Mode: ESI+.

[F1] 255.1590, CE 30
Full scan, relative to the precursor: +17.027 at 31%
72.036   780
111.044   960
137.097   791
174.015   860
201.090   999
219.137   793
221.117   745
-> Ion formula probably C14H23O4+. This scan alone may not settle the call. Elutes at 6.8 min.

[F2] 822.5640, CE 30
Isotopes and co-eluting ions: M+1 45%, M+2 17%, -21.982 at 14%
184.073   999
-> C46H81NO9P+; most likely C46H80NO9P as [M+H]+. No structure assigned. Class: Glycerophospholipids. Elutes at 6.8 min.

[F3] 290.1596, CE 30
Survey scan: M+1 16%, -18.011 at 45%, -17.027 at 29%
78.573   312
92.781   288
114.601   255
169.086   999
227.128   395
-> Composition C13H24NO6+; not identified further. This scan alone may not settle the call. Elutes at 6.8 min.
Possible structures for C13H23NO6 [M+H]+ (probability): 21% diethyl 2-[(2S)-4-methyl-1-nitropentan-2-yl]propanedioate, CCOC(=O)C(C(=O)OCC)C(CC(C)C)C[N+](=O)[O-]; 79% not listed

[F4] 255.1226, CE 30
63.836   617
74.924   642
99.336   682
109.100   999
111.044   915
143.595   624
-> Main product ions: 111.044 C6H7O2+, 109.100 C8H13+. Ion formula probably C13H19O5+. Some main peaks are unassigned, so the spectrum may be mixed. The spectrum may be mixed. Elutes at 6.8 min.

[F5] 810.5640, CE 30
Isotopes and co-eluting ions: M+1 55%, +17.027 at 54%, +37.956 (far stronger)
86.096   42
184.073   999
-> Fragments: 184.073 C5H15NO4P+, 86.096 C5H12N+. Ion formula probably C45H81NO9P+. Elutes at 6.8 min.

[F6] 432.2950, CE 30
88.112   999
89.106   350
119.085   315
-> Ion formula probably C22H42NO7+. This scan alone may not settle the call. The spectrum may be mixed. Elutes at 6.8 min.

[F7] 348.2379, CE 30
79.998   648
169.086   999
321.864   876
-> Ion formula probably C17H34NO6+. The spectrum may be mixed. Elutes at 6.8 min.

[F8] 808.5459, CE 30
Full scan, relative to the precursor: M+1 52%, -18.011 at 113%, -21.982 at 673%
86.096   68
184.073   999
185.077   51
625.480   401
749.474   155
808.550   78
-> Ion formula probably C43H80NNaO9P+. Another ion of the same compound would help confirm this. Elutes at 6.8 min.

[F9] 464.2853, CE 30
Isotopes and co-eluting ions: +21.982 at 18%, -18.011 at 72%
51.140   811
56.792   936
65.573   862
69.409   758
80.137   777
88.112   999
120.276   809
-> Ion formula probably C22H42NO9+. Another ion of the same compound would help confirm this. Some main peaks are unassigned, so the spectrum may be mixed. Elutes at 6.8 min.

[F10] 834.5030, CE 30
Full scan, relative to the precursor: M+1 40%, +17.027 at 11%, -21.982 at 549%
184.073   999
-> Tentatively the lipid PC 36:5;O (C44H78NO9P, [M+K]+). Another ion of the same compound would help confirm this. Elutes at 6.8 min.

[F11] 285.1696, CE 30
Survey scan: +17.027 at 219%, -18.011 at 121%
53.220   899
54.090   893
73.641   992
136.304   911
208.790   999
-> Ion formula probably C15H25O5+. Another ion of the same compound would help confirm this. Some main peaks are unassigned, so the spectrum may be mixed. Elutes at 6.8 min.

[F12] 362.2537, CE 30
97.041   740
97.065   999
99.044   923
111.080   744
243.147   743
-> Ion formula probably C18H36NO6+. This scan alone may not settle the call. The spectrum may be mixed. Elutes at 6.8 min.

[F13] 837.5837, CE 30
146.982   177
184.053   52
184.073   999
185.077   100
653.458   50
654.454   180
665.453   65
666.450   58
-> Ion formula probably C47H83NO9P+. The spectrum may be mixed. Elutes at 6.8 min.

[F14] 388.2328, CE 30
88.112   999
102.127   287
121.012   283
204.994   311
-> Ion formula probably C19H34NO7+. This scan alone may not settle the call. The spectrum may be mixed. Elutes at 6.8 min.

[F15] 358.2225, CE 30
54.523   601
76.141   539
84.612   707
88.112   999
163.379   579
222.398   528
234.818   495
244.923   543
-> Ion formula probably C18H32NO6+. This scan alone may not settle the call. Some main peaks are unassigned, so the spectrum may be mixed. The spectrum may be mixed. Elutes at 6.8 min.

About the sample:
Organism: Caenorhabditis elegans
Acquired on: Thermo Orbitrap ID-X Tribrid
Time: day 1 adult
Medium: NGM plates with OP50, 51 mM NaCl
Material: whole worms (day 1 adults)
Genotype: wild type
Method: positive mode lipidomics, C18
Run details: sample source: C.Elegans tissue
Dataset: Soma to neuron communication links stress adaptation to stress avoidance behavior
